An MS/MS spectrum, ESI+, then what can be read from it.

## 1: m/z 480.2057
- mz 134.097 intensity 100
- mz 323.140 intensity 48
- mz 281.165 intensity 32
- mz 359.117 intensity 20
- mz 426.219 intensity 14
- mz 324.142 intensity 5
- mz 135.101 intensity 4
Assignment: Small ions: 134.097 C9H12N+. Candidate ion formulas, none certain: C27H31ClN3O3+ (92% of fragment height). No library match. RT 733 s.

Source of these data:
Run details: method: hydroxyl derivatization; run type: blank
Data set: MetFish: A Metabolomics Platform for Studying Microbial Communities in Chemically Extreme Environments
